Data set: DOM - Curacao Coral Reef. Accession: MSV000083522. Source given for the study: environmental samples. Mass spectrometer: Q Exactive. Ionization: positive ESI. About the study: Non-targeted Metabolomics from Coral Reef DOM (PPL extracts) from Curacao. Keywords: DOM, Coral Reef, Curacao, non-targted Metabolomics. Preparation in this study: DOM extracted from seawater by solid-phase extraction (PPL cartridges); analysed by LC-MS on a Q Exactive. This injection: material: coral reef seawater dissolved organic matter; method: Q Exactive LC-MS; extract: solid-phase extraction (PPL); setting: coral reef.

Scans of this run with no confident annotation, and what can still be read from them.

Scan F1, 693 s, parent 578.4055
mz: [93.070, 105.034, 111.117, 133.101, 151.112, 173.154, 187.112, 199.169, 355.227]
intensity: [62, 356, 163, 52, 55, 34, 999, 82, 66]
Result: Ion formula probably C33H56NO7+. Confidence 0.57.
Peaks:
  93.070: C7H9+
  105.034: C7H5O+
  111.117: C8H15+
  133.101: C10H13+
  151.112: C10H15O+
  187.112: C13H15O+
  199.169: C12H23O2+

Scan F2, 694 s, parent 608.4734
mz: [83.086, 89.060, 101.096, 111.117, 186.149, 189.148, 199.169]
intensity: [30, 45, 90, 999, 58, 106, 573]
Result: Ranked ion formulas (unconfirmed): C32H66NO9+, score 0.76. Top candidate: [M+NH4]+ of C32H62O9. If C32H66NO9+: peaks explained: 199.169 C12H23O2+, 189.148 C10H21O3+, 186.149 C10H20NO2+, 111.117 C8H15+, 101.096 C6H13O+. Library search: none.

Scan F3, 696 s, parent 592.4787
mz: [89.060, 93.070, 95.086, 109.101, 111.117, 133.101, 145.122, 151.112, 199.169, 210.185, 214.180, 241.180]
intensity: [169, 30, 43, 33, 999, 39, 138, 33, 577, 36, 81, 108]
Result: Ranked ion formulas (unconfirmed): C32H66NO8+, score 0.88. Top candidate: [M+NH4]+ of C32H62O8. If C32H66NO8+: fragments: 241.180 C14H25O3+, 214.180 C12H24NO2+, 199.169 C12H23O2+, 145.122 C8H17O2+, 111.117 C8H15+, 95.086 C7H11+. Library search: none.

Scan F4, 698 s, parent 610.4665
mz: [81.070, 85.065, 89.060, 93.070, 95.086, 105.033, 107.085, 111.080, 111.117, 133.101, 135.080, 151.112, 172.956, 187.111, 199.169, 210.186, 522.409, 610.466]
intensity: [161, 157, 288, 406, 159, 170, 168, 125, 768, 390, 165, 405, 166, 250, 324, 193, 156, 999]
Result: Low-mass fragments fit 151.112 C10H15O+, 135.080 C9H11O+, 133.101 C10H13+, 111.117 C8H15+, 111.080 C7H11O+, 107.085 C8H11+, 95.086 C7H11+, 93.070 C7H9+, 89.060 C4H9O2+, 85.065 C5H9O+, 81.070 C6H9+. Ranked ion formulas (unconfirmed): C35H64NO7+, score 0.29. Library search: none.

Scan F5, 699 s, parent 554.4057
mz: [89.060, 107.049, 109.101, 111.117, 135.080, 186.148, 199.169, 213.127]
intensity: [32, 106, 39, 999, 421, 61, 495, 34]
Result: Ranked ion formulas (unconfirmed): C31H56NO7+, score 0.88. If C31H56NO7+: fragments: 199.169 C12H23O2+, 186.148 C10H20NO2+, 135.080 C9H11O+, 111.117 C8H15+, 107.049 C7H7O+. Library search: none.

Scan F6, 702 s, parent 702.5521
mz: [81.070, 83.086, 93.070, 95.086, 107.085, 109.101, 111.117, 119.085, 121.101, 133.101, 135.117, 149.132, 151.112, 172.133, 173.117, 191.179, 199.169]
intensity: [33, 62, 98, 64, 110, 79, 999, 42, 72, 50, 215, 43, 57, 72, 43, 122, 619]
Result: Ranked ion formulas (unconfirmed): C39H76NO9+, score 0.86. Top candidate: [M+H]+ of C39H75NO9. If C39H76NO9+: assigned ions: 199.169 C12H23O2+, 191.179 C14H23+, 173.117 C9H17O3+, 172.133 C9H18NO2+, 151.112 C10H15O+, 149.132 C11H17+, 135.117 C10H15+, 133.101 C10H13+, 119.085 C9H11+, 111.117 C8H15+, 109.101 C8H13+, 107.085 C8H11+, 95.086 C7H11+, 93.070 C7H9+, 83.086 C6H11+. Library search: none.

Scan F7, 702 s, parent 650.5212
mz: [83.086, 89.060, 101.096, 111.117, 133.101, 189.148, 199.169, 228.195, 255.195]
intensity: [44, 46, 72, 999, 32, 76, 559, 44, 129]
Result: Ranked ion formulas (unconfirmed): C35H72NO9+, score 0.69. Top candidate: [M+NH4]+ of C35H68O9. If C35H72NO9+: assigned ions: 255.195 C15H27O3+, 228.195 C13H26NO2+, 199.169 C12H23O2+, 189.148 C10H21O3+, 111.117 C8H15+, 101.096 C6H13O+, 83.086 C6H11+. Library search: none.

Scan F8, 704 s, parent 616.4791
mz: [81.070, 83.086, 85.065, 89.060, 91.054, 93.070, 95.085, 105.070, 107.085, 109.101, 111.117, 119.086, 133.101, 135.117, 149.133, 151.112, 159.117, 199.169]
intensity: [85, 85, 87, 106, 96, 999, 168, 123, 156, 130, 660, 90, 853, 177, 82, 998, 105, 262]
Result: Ranked ion formulas (unconfirmed): C34H66NO8+, score 0.86. If C34H66NO8+: main product ions: 199.169 C12H23O2+, 159.117 C12H15+, 151.112 C10H15O+, 149.133 C11H17+, 135.117 C10H15+, 133.101 C10H13+, 119.086 C9H11+, 111.117 C8H15+, 109.101 C8H13+, 107.085 C8H11+, 105.070 C8H9+, 95.085 C7H11+, 93.070 C7H9+, 91.054 C7H7+, 85.065 C5H9O+, 83.086 C6H11+, 81.070 C6H9+. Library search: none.

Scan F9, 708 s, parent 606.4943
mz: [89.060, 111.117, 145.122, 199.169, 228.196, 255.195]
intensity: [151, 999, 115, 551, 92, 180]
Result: Ranked ion formulas (unconfirmed): C33H68NO8+, score 0.87. If C33H68NO8+: main product ions: 255.195 C15H27O3+, 228.196 C13H26NO2+, 199.169 C12H23O2+, 145.122 C8H17O2+, 111.117 C8H15+. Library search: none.

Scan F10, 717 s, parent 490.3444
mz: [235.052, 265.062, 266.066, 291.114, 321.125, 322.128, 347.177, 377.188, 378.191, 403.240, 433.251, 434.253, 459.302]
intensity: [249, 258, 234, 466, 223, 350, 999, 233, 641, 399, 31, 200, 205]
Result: Ion formula probably C29H49NO3P+. Another ion of the same compound would help confirm this. Confidence 0.66.
Peaks:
  235.052: C12H12O3P+
  291.114: C16H20O3P+
  347.177: C20H28O3P+
  403.240: C24H36O3P+
  459.302: C28H44O3P+

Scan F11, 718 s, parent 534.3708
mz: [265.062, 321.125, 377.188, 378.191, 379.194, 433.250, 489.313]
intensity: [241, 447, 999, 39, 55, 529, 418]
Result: Precursor loses C2H7N to 489.313. Ranked ion formulas (unconfirmed): C31H53NO4P+, score 0.90. Top candidate: [M+H]+ of C31H52NO4P. If C31H53NO4P+: main product ions: 489.313 C29H46O4P+, 433.250 C25H38O4P+, 377.188 C21H30O4P+, 321.125 C17H22O4P+, 265.062 C13H14O4P+. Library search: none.

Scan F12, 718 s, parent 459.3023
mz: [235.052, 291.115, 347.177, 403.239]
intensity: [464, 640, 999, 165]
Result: C28H44O3P+; most likely C28H43O3P as [M+H]+. No structure assigned. Class: Benzene and substituted derivatives. Confidence 0.90.
Candidates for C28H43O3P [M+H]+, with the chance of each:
  bis(2,4-ditert-butylphenyl) hydrogen phosphite, CC(C)(C)c1ccc(OP(O)Oc2ccc(C(C)(C)C)cc2C(C)(C)C)c(C(C)(C)C)c1, p=49%
  bis(3,5-ditert-butylphenyl) hydrogen phosphite, CC(C)(C)c1cc(OP(O)Oc2cc(C(C)(C)C)cc(C(C)(C)C)c2)cc(C(C)(C)C)c1, p=3%
  bis(3,4-ditert-butylphenyl) hydrogen phosphite, CC(C)(C)c1ccc(OP(O)Oc2ccc(C(C)(C)C)c(C(C)(C)C)c2)cc1C(C)(C)C, p=3%
  something else, p=45%
Peaks:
  235.052: C12H12O3P+
  291.115: C16H20O3P+
  347.177: C20H28O3P+
  403.239: C24H36O3P+

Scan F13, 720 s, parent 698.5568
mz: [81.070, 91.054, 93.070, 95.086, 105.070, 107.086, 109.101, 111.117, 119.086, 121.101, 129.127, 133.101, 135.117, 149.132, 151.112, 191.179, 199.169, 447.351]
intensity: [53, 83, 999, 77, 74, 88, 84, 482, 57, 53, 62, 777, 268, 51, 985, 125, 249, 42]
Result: Ion formula probably C40H76NO8+. Confidence 0.79.
Peaks:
  81.070: C6H9+
  91.054: C7H7+
  93.070: C7H9+
  95.086: C7H11+
  105.070: C8H9+
  107.086: C8H11+
  109.101: C8H13+
  111.117: C8H15+
  119.086: C9H11+
  129.127: C8H17O+
  133.101: C10H13+
  135.117: C10H15+
  149.132: C11H17+
  151.112: C10H15O+
  191.179: C14H23+
  199.169: C12H23O2+

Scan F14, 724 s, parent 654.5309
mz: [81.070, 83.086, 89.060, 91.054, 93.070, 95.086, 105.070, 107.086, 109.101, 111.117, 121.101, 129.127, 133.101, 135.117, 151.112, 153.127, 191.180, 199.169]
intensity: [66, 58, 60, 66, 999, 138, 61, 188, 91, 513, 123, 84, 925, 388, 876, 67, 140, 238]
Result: Ion formula probably C38H72NO7+. Confidence 0.54.
Peaks:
  81.070: C6H9+
  83.086: C6H11+
  91.054: C7H7+
  93.070: C7H9+
  95.086: C7H11+
  105.070: C8H9+
  107.086: C8H11+
  109.101: C8H13+
  111.117: C8H15+
  129.127: C8H17O+
  133.101: C10H13+
  135.117: C10H15+
  151.112: C10H15O+
  153.127: C10H17O+
  191.180: C14H23+
  199.169: C12H23O2+

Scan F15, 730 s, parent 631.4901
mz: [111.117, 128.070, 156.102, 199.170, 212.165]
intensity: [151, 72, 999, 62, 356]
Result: Ranked ion formulas (unconfirmed): C34H67N2O8+, score 0.79. If C34H67N2O8+: main product ions: 212.165 C12H22NO2+, 199.170 C12H23O2+, 156.102 C8H14NO2+, 128.070 C6H10NO2+, 111.117 C8H15+. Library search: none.

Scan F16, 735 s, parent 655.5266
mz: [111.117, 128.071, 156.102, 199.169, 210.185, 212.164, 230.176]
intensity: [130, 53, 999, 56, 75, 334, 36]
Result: Ranked ion formulas (unconfirmed): C37H71N2O7+, score 0.80. If C37H71N2O7+: main product ions: 212.164 C12H22NO2+, 210.185 C13H24NO+, 199.169 C12H23O2+, 156.102 C8H14NO2+, 128.071 C6H10NO2+, 111.117 C8H15+. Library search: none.

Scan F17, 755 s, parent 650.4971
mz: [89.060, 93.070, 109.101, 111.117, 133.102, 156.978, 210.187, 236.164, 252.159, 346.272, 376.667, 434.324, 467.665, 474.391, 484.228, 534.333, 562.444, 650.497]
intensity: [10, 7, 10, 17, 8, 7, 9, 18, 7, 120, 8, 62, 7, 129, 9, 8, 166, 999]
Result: Low-mass fragments fit 111.117 C8H15+, 109.101 C8H13+, 89.060 C4H9O2+. Ranked ion formulas (unconfirmed): C36H69NNaO7+, score 0.11. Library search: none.
